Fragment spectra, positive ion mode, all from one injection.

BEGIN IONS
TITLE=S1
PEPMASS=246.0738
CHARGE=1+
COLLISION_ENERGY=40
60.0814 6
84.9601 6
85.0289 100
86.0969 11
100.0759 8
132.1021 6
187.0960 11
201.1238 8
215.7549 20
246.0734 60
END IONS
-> Small ions: 132.1021 C6H14NO2+, 100.0759 C5H10NO+, 86.0969 C5H12N+, 85.0289 C4H5O2+, 60.0814 C3H10N+. Possible markers: 85.0289 (the acylcarnitine marker). RT 5.3 min.

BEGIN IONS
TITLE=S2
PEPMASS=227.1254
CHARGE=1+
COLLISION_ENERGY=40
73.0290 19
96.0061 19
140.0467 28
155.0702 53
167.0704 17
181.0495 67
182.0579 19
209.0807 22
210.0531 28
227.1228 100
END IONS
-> Small ions: 73.0290 C3H5O2+. The spectrum may be mixed. RT 5.3 min.

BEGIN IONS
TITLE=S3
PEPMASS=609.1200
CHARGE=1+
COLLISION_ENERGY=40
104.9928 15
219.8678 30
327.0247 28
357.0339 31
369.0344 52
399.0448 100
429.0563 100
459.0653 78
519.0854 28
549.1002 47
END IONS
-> Precursor loses C2H4O2 to 549.1002, C6H12O6 to 429.0563. RT 5.4 min.

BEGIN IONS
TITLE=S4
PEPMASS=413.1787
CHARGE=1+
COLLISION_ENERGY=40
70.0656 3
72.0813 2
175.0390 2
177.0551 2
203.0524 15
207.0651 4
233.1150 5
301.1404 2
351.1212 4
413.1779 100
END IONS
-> Precursor loses C6H12O6 to 233.1150. Small ions: 72.0813 C4H10N+, 70.0656 C4H8N+. Possible markers: 70.0656 (proline immonium). RT 5.4 min.

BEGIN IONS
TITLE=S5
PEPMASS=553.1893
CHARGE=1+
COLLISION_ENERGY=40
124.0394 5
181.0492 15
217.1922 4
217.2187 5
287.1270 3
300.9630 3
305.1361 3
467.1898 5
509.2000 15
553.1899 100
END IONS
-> Precursor loses CO2 to 509.2000, C3H2O3 to 467.1898. RT 5.3 min.

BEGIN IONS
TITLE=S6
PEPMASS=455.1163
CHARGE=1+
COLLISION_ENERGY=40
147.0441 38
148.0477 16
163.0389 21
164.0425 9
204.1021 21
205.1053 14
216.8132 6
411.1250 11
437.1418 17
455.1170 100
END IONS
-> C18H24NaO12+; most likely C18H24O12 as [M+Na]+. No structure assigned. The spectrum may be mixed. RT 5.3 min.

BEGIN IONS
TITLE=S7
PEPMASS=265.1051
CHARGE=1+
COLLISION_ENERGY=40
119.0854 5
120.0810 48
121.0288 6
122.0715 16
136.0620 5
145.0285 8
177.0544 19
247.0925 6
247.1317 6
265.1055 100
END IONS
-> Small ions: 136.0620 C5H6N5+, 122.0715 C6H8N3+, 120.0810 C8H10N+, 119.0854 C9H11+. Possible markers: 120.0810 (phenylalanine immonium). The spectrum may be mixed. RT 5.3 min.

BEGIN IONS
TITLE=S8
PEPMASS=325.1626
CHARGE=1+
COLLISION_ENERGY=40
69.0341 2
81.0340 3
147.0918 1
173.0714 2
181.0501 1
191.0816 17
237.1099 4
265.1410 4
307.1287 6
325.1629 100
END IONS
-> Best ion formula, uncertain: C15H26NaO6+. RT 5.4 min.

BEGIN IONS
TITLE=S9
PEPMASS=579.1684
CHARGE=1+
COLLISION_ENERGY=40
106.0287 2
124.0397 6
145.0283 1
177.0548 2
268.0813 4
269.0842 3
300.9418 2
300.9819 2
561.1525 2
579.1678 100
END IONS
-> Small ions: 124.0397 C6H6NO2+. RT 5.3 min.

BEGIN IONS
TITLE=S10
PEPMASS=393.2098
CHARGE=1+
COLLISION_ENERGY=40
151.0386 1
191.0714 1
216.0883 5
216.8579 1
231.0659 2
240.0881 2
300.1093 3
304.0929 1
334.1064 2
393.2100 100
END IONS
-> No confident match or formula. RT 5.3 min.

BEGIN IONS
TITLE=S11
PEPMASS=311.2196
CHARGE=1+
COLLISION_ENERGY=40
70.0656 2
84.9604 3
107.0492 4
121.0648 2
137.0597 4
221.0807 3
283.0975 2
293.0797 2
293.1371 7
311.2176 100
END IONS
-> Small ions: 70.0656 C4H8N+. Possible markers: 70.0656 (proline immonium). The spectrum may be mixed. RT 5.3 min.

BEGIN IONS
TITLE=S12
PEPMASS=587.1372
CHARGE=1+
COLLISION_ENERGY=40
214.9675 4 C3H3O11+
401.0635 3
467.0946 3 C22H20NaO10+
479.0946 4 C23H20NaO10+
497.1064 8 C23H22NaO11+ (loss of C3H6O3)
509.1065 3
527.1158 4 C24H24NaO12+ (loss of C2H4O2)
551.1177 5
569.1262 45 C26H26NaO13+ (loss of H2O)
587.1369 100 C26H28NaO14+ precursor
END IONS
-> Tentatively Schaftoside, O=c1cc(-c2ccc(O)cc2)oc2c(C3OCC(O)C(O)C3O)c(O)c(C3OC(CO)C(O)C(O)C3O)c(O)c12 (C26H28O14, [M+Na]+). Likely class: Flavonoids. RT 5.3 min.
Candidates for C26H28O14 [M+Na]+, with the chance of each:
Schaftoside, O=c1cc(-c2ccc(O)cc2)oc2c(C3OCC(O)C(O)C3O)c(O)c(C3OC(CO)C(O)C(O)C3O)c(O)c12 61%
Isoschaftoside, O=c1cc(-c2ccc(O)cc2)oc2c(C3OC(CO)C(O)C(O)C3O)c(O)c(C3OCC(O)C(O)C3O)c(O)c12 11%
COc1ccc(-c2cc(=O)c3c(O)c(C4OCC(O)C(O)C4O)c(O)c(C4OCC(O)C(O)C4O)c3o2)cc1O 3%
none of these 25%

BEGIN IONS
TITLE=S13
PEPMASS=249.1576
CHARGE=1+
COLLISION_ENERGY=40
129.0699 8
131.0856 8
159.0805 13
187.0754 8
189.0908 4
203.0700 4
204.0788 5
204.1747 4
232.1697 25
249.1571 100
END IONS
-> No confident match or formula. The spectrum may be mixed. RT 5.3 min.

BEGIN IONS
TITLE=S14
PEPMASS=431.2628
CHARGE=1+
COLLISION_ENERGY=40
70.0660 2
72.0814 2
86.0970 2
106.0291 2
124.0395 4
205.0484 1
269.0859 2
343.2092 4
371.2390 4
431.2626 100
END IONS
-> Small ions: 124.0395 C6H6NO2+, 86.0970 C5H12N+, 72.0814 C4H10N+, 70.0660 C4H8N+. Possible markers: 86.0970 (leucine or isoleucine immonium), 70.0660 (proline immonium). RT 5.3 min.

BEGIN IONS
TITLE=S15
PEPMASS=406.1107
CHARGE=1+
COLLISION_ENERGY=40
69.0338 1
70.0655 2 C4H8N+
84.0446 1
124.0391 1
198.0523 7 C10H9NNaO2+
244.0582 48 C11H11NNaO4+
245.0616 4
300.9735 2
376.2057 1
406.1094 100 C17H21NNaO9+ precursor
END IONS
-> C17H21NNaO9+; most likely C17H21NO9 as [M+Na]+. No structure assigned. RT 5.3 min.

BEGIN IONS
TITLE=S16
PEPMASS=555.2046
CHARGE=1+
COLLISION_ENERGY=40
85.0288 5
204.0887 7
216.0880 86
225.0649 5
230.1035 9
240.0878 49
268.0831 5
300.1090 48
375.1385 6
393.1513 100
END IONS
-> Precursor loses C6H10O5 to 393.1513. Small ions: 85.0288 C4H5O2+. RT 5.3 min.

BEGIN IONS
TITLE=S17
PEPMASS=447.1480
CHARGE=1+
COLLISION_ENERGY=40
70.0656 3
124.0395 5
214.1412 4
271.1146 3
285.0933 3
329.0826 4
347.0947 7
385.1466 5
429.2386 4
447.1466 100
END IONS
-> Small ions: 124.0395 C6H6NO2+, 70.0656 C4H8N+. Possible markers: 70.0656 (proline immonium). RT 5.4 min.

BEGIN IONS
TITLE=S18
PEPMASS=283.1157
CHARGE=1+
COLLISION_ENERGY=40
55.0550 4 C4H7+
57.0706 4 C4H9+
69.0704 4 C5H9+
89.0598 3 C4H9O2+
95.0494 4 C6H7O+
121.0286 17 C7H5O2+
165.0190 3
181.0501 3 C9H9O4+
215.8601 8
283.1144 100 C12H20NaO6+ precursor
END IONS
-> Best ion formula, uncertain: C12H20NaO6+. The call may need more than this one scan. The spectrum may be mixed. RT 5.3 min.

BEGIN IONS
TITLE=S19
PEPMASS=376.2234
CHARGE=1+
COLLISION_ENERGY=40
70.0658 30 C4H8N+
96.0813 7 C6H10N+
124.0760 11 C7H10NO+
142.0863 9 C7H12NO2+
146.0965 21 C10H12N+
168.0895 9 C8H12N2O2+•
229.1549 9 C11H21N2O3+
243.1491 12 C15H19N2O+
317.1492 8 C17H21N2O4+ (loss of C3H9N)
376.2224 100 C20H30N3O4+ precursor
END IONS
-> Best ion formula, uncertain: C20H30N3O4+. RT 5.4 min.

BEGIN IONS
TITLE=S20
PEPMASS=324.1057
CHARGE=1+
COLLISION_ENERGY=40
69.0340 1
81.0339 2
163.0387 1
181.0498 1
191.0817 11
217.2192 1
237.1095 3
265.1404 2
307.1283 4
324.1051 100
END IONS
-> Small ions: 81.0339 C5H5O+, 69.0340 C4H5O+. RT 5.4 min.

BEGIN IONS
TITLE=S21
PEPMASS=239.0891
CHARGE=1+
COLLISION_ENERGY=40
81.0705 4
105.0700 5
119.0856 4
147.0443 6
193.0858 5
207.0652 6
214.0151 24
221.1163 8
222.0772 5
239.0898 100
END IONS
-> Best ion formula, uncertain: C10H16NaO5+. The call may need more than this one scan. The spectrum may be mixed. RT 5.3 min.

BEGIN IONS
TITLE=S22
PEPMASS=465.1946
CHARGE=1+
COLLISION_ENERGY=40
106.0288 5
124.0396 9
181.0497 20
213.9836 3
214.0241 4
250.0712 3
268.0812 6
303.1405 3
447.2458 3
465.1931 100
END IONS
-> Small ions: 124.0396 C6H6NO2+. RT 5.3 min.

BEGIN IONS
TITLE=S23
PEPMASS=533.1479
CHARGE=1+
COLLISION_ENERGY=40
147.0430 3
175.0380 5
205.0477 4 C9H10NaO4+
207.0644 6
213.8697 14
213.8961 6
227.0527 35 C8H12NaO6+
300.9457 4
329.0841 51 C12H18NaO9+
533.1499 100 C20H30NaO15+ precursor
END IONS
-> Best ion formula, uncertain: C20H30NaO15+. RT 5.3 min.
Candidates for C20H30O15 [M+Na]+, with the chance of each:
CC(=O)OCC1OC(OC2(COC(C)=O)OC(CO)C(O)C2O)C(OC(C)=O)C(OC(C)=O)C1O 9%
CC(=O)OCC1OC(OC2(COC(C)=O)OC(CO)C(O)C2O)C(OC(C)=O)C(O)C1OC(C)=O 7%
none of these 84%

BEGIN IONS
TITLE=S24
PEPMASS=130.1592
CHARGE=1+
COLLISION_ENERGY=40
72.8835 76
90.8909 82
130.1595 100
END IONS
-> Best ion formula, uncertain: C8H20N+. This scan alone may not settle the call. RT 5.3 min.

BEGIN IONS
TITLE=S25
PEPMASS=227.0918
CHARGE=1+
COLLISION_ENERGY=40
73.0290 30 C3H5O2+
100.1124 9
140.0466 38 C7H8O3+•
153.0545 7 C8H9O3+ (loss of C3H6O2)
155.0701 75 C8H11O3+ (loss of C3H4O2)
167.0701 16 C9H11O3+ (loss of C2H4O2)
181.0493 100 C9H9O4+ (loss of C2H6O)
209.0808 27 C11H13O4+ (loss of H2O)
210.0522 7
213.9979 8
END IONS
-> [M+H]+ of C11H14O5, probably COc1cc(C(=O)CCO)cc(OC)c1O. The spectrum may be mixed. RT 5.4 min.
Candidates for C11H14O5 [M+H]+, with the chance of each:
COc1cc(C(=O)CCO)cc(OC)c1O 71%
none of these 29%

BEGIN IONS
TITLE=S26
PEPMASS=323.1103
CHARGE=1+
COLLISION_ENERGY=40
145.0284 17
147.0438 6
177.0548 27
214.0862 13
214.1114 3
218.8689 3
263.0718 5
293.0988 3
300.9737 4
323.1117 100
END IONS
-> Unassigned. RT 5.3 min.

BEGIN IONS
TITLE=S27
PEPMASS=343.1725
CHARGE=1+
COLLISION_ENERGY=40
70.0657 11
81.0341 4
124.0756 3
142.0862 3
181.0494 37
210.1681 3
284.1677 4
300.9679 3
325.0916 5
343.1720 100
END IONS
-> Small ions: 81.0341 C5H5O+, 70.0657 C4H8N+. Possible markers: 70.0657 (proline immonium). The spectrum may be mixed. RT 5.3 min.

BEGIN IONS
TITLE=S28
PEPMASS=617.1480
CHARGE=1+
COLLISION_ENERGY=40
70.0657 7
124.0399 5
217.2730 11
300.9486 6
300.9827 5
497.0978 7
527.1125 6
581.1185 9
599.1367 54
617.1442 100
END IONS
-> Small ions: 124.0399 C6H6NO2+, 70.0657 C4H8N+. RT 5.3 min.

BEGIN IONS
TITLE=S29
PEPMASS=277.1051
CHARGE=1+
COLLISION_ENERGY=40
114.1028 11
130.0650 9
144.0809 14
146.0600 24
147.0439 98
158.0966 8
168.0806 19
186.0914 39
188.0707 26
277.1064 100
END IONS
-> The ion is C13H18NaO5+. Another ion of the same compound would help confirm this. The spectrum may be mixed. RT 5.4 min.

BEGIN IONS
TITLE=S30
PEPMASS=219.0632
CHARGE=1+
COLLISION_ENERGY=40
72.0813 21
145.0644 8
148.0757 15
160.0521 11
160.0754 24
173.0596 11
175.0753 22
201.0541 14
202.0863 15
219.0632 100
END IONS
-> The ion is C10H12NaO4+. Another ion of the same compound would help confirm this. RT 5.4 min.

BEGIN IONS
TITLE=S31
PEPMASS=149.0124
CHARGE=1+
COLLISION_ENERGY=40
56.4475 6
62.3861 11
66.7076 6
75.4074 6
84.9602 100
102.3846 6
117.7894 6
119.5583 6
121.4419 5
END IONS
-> Likely calcium adduct ion: CaC3H9O4+. This scan alone may not settle the call. RT 5.4 min.

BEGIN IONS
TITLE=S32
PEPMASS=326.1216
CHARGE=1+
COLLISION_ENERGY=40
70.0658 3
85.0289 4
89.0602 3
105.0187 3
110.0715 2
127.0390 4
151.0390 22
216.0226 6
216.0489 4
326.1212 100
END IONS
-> Tentative formulas, best first: C13H21NNaO7+ (score 0.08, explains 62%). Small ions: 110.0715 C5H8N3+, 105.0187 C3H5O4+, 89.0602 C4H9O2+, 85.0289 C4H5O2+, 70.0658 C4H8N+. RT 5.3 min.

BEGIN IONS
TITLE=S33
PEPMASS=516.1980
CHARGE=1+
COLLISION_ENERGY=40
108.0811 76 C7H10N+
130.0651 77 C9H8N+
150.0551 92 C8H8NO2+
152.0707 100 C8H10NO2+
163.0866 84 C9H11N2O+
249.1018 48 C16H13N2O+
275.1175 72 C18H15N2O+
292.1444 46 C18H18N3O+
443.1811 69 C23H27N2O7+ (loss of C2H3NO2)
472.2087 93 C24H30N3O7+ (loss of CO2)
END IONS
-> C25H30N3O9+; most likely C25H29N3O9 as [M+H]+. No structure assigned. The spectrum may be mixed. RT 5.3 min.
Candidates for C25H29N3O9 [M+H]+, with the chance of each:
Cc1ncc(COC2OC(CO)C(O)C(O)C2O)c(C2NC(C(=O)O)Cc3c2[nH]c2ccccc32)c1O (in silico) 21%
none of these 79%

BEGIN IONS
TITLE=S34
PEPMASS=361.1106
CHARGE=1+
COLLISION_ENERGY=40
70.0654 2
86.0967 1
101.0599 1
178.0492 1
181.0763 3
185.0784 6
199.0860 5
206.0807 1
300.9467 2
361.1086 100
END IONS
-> Precursor loses C6H8O6 to 185.0784. Small ions: 101.0599 C5H9O2+, 86.0967 C5H12N+, 70.0654 C4H8N+. Possible markers: 86.0967 (leucine or isoleucine immonium), 70.0654 (proline immonium). RT 5.3 min.

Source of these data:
Species: Triticum aestivum
MS platform: Thermo Q Exactive HF-X Orbitrap
Strain: Zhengmai 7698
Material: grain
Extract: 80% methanol
Method: positive polarity, C18
Run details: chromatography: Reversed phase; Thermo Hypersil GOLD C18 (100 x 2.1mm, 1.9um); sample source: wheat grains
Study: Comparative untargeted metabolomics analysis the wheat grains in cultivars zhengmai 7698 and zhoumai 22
